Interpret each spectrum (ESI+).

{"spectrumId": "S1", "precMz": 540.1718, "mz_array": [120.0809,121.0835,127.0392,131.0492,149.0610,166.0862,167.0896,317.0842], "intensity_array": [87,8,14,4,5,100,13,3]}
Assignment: Small ions: 127.0392 C6H7O3+, 120.0809 C8H10N+. Often a marker: 120.0809 (phenylalanine immonium); isomers are possible. RT 33 s.

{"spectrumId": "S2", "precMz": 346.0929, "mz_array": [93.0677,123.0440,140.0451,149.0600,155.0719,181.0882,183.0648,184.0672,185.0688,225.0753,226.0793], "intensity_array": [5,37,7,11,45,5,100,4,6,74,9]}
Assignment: Small ions: 140.0451 C5H6N3O2+, 123.0440 C7H7O2+. RT 44 s.

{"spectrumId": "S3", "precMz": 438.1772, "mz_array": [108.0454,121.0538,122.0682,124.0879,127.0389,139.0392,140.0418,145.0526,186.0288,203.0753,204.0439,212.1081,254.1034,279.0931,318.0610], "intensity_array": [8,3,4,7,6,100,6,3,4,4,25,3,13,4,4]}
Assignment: Small ions: 139.0392 C7H7O3+, 127.0389 C6H7O3+. RT 61 s.

{"spectrumId": "S4", "precMz": 488.1767, "mz_array": [177.0531,236.0913,237.0975,290.1041,291.1088,308.1142,309.1174], "intensity_array": [5,100,13,34,8,29,6], "annotation": ["","C12H14NO4+","","","","",""]}
Assignment: Ion C21H30NO12+, likely [M+H]+ of C21H29NO12; structure open. RT 84 s.

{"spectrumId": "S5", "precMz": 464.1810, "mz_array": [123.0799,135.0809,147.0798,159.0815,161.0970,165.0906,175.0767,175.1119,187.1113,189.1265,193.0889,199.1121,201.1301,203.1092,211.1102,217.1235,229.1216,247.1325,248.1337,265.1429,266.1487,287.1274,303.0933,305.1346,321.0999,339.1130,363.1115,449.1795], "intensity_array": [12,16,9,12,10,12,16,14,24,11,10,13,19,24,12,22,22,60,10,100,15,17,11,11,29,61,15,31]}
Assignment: Small ions: 135.0809 C9H11O+. RT 117 s.

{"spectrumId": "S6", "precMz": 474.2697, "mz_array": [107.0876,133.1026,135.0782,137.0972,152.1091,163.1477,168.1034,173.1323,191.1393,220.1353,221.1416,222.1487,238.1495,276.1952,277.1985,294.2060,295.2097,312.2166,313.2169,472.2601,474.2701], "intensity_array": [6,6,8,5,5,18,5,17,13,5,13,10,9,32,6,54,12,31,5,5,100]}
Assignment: Losses from the precursor: C6H10O5 to 312.2166, C6H12O6 to 294.2060. Small ions: 173.1323 C13H17+, 163.1477 C12H19+. RT 143 s.

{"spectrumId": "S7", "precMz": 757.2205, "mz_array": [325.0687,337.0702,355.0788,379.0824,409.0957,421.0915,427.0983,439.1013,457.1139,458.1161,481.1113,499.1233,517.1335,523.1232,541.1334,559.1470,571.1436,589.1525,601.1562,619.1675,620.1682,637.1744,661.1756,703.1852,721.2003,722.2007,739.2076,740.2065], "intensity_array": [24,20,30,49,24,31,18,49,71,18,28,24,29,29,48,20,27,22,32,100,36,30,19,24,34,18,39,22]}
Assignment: Ion formula C33H41O20+; adduct and structure open. RT 179 s.

{"spectrumId": "S8", "precMz": 467.1888, "mz_array": [305.1360,306.1393,306.2079,467.1886], "intensity_array": [100,16,13,27], "annotation": ["C15H22NaO5+","","","precursor"]}
Assignment: Tentative composition C21H32NaO10+. RT 182 s.

{"spectrumId": "S9", "precMz": 369.1544, "mz_array": [99.0453,107.0526,109.1014,121.0997,127.0013,127.0368,133.1010,135.1171,137.0952,138.0967,143.0861,145.0491,146.0713,147.0425,147.0813,159.0800,161.0961,162.1004,163.0745,165.0889,175.0402,179.1065,187.0590,189.0913,207.0680,207.1027,225.1112,263.1239], "intensity_array": [12,6,16,7,8,12,16,6,53,8,10,6,8,12,14,9,100,17,7,31,19,18,9,12,21,16,7,17], "annotation": ["","","C8H13+","","","","C10H13+","C10H15+","C9H13O+","","C11H11+","C6H9O4+","","","C10H11O+","C11H11O+","C11H13O+","","C10H11O2+","","","C11H15O2+","","C12H13O2+","","","C12H17O4+",""]}
Assignment: Ion C18H25O8+, likely [M+H]+ of C18H24O8; structure open. RT 194 s.

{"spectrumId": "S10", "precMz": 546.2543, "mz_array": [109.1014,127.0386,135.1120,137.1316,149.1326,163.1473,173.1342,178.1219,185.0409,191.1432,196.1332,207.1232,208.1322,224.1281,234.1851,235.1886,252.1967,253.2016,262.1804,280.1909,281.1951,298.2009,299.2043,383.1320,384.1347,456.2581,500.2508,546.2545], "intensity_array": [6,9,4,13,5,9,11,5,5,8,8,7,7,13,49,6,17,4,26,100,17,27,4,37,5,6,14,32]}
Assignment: Small ions: 149.1326 C11H17+, 127.0386 C6H7O3+, 109.1014 C8H13+. RT 199 s.

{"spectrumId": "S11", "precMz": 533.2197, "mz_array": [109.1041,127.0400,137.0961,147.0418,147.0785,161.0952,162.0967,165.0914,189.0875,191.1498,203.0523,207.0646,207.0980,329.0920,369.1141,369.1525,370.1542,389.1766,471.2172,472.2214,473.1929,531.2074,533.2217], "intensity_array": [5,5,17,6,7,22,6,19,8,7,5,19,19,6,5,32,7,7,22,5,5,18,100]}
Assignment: Small ions: 165.0914 C10H13O2+, 137.0961 C9H13O+. RT 199 s.

{"spectrumId": "S12", "precMz": 268.1908, "mz_array": [95.0894,105.0679,107.0836,145.0980,158.9943,159.0782,163.1121,177.0068,190.1627,201.0080,208.1702,232.1721,250.1798,251.1837,268.1910], "intensity_array": [5,4,5,5,5,4,6,5,6,6,8,6,100,17,57], "annotation": ["","","","","","","C11H15O+","","","","C13H22NO+ (loss of C2H4O2)","","C15H24NO2+ (loss of H2O)","","precursor"]}
Assignment: Tentative composition C15H26NO3+. Another ion of the same compound would help confirm this. RT 221 s.

{"spectrumId": "S13", "precMz": 675.2494, "mz_array": [109.0283,127.0388,137.0957,143.0819,147.0796,151.0376,161.0963,162.0995,165.0913,166.0940,179.1073,189.0906,193.0499,203.0525,207.1015,208.1046,217.0498,225.1118,235.0586,259.0612,309.1338,333.1348,351.1433,369.1552,370.1575,513.1968,531.2041,673.2413], "intensity_array": [6,18,27,5,12,5,60,7,100,10,13,29,6,6,69,9,8,21,8,5,9,7,22,33,5,7,7,10], "annotation": ["C6H5O2+","C6H7O3+","C9H13O+","","C10H11O+","","C11H13O+","","C10H13O2+","","C11H15O2+","C12H13O2+","C10H9O4+","","C12H15O3+","","C12H9O4+","C12H17O4+","","","C16H21O6+","","C18H23O7+","C18H25O8+","","C24H33O12+","",""]}
Assignment: Tentative composition C30H43O17+. RT 225 s.

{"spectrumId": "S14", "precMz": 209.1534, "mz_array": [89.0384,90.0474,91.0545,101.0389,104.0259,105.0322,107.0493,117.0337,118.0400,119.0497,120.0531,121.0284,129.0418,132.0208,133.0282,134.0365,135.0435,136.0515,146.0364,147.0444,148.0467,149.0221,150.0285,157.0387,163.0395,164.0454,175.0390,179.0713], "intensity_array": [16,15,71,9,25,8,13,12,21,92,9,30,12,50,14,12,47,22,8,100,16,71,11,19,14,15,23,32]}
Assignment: Ion formula C13H21O2+; adduct and structure open. A better scan would help confirm this. Some main peaks are unassigned, so the spectrum may be mixed. RT 233 s.

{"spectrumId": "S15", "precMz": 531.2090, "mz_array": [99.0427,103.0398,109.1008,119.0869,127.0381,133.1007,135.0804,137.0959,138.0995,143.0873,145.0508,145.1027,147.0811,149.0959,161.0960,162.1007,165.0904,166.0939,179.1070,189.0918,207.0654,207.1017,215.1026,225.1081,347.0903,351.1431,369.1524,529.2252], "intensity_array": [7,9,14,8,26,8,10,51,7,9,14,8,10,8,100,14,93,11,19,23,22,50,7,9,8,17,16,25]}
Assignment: Small ions: 149.0959 C10H13O+, 145.0508 C7H5N4+, 137.0959 C9H13O+, 135.0804 C9H11O+, 133.1007 C10H13+, 109.1008 C8H13+. RT 234 s.

{"spectrumId": "S16", "precMz": 501.2316, "mz_array": [97.0291,109.0283,127.0390,133.1000,145.0486,159.0261,165.0890,177.0964,177.1283,178.1333,207.0635,217.1605,218.1606,231.0504,233.1565,235.1693,236.1735,253.1807,283.0789,285.0944,345.0792,347.0947,348.0976,412.2077,454.2157,455.2081,498.2074,499.2162], "intensity_array": [4,6,8,5,9,11,5,5,77,9,7,12,4,4,5,100,19,8,5,9,25,32,6,5,11,7,22,37], "annotation": ["C5H5O2+","C6H5O2+","C6H7O3+","","C6H9O4+","","","","C12H17O+","","","","","C9H11O7+","","C15H23O2+","","C15H25O3+","","","","","","","","","",""]}
Assignment: Ion C24H37O11+, likely [M+H]+ of C24H36O11; structure open. A better scan would help confirm this. RT 240 s.

{"spectrumId": "S17", "precMz": 587.2862, "mz_array": [86.0967,120.0808,121.0834,136.0757,146.0597,164.0709,182.0814,188.1432,189.1454,232.1574,233.1614,242.1176,259.1447,265.1320,270.1131,277.1346,282.1125,293.1279,309.1232,311.1394,329.1509,355.1287,417.1812,418.1823,458.2063,474.2068,502.1971,503.2018], "intensity_array": [9,92,8,9,32,12,9,46,8,32,12,8,16,8,14,11,18,12,19,9,14,13,37,9,15,8,100,28], "annotation": ["C5H12N+","C8H10N+","","C8H10NO+","C9H8NO+","C9H10NO2+","C9H12NO3+","C13H18N+","","C14H20N2O+•","","C15H16NO2+","C15H19N2O2+","","C16H16NO3+","C18H17N2O+","C17H16NO3+","C18H17N2O2+","C18H17N2O3+","C18H19N2O3+","","C19H19N2O5+","C25H25N2O4+","","C27H28N3O4+","C32H28NO3+","C28H28N3O6+ (loss of C5H11N)",""]}
Assignment: Ion C33H39N4O6+, likely [M+H]+ of C33H38N4O6; structure open. RT 252 s.

{"spectrumId": "S18", "precMz": 778.4354, "mz_array": [127.0406,161.0965,165.0906,169.0974,179.1078,207.1008,244.1089,309.1918,312.1842,334.1878,351.1412,351.2139,352.2190,369.1568,455.1874,520.2693,577.2864,679.2231,690.3807,697.2308,698.2344,733.4169,736.4153,750.4410,751.4406,761.4117,762.4126,778.4364], "intensity_array": [1,1,1,1,1,1,1,1,1,2,1,1,1,1,1,1,1,1,1,5,1,1,1,3,1,4,2,100], "annotation": ["","C11H13O+","C10H13O2+","C8H13N2O2+","","C12H15O3+","C13H14N3O2+","","C19H24N2O2+•","C16H24N5O3+","","","C13H30N5O6+","","C16H25N9O7+•","","","","","","","C37H53N10O6+ (loss of CH3NO)","C37H54N9O7+ (loss of CH2N2)","C37H56N11O6+ (loss of CO)","","C38H53N10O7+ (loss of NH3)","","precursor"]}
Assignment: Ion C38H56N11O7+, likely [M+H]+ of C38H55N11O7; structure open. Likely class: Carboxylic acids and derivatives. A better scan would help confirm this. RT 253 s.

{"spectrumId": "S19", "precMz": 268.1906, "mz_array": [67.0547,95.0850,98.9745,107.0835,108.0827,109.1016,116.9895,121.0950,131.0074,135.1148,137.0950,138.1275,140.9863,152.1073,158.9961,163.1500,177.0076,180.1730,190.1581,194.1212,208.1690,209.1718,219.0227,232.1681,250.1808,251.1850,252.1867,268.1909], "intensity_array": [4,10,18,5,7,6,12,6,4,8,5,21,5,9,14,4,16,9,5,6,49,5,4,5,100,15,4,20], "annotation": ["","C7H11+","","","","C8H13+","","","","","","C9H16N+","","C9H14NO+","","","","","C13H20N+ (loss of C2H6O3)","","C13H22NO+ (loss of C2H4O2)","","","","C15H24NO2+ (loss of H2O)","","","precursor"]}
Assignment: Tentative composition C15H26NO3+. Another ion of the same compound would help confirm this. RT 258 s.

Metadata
Source given for the study: food metagenome
Mass spectrometer: maXis
Food category: food_source_plant
Extract: ethanol-water (19:1)
Setting: solid material, frozen
Material: Grapefruit_raw
Method: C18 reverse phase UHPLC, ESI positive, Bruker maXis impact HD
Data set: GFOP - Food - Beverage - Data set 1
Tags: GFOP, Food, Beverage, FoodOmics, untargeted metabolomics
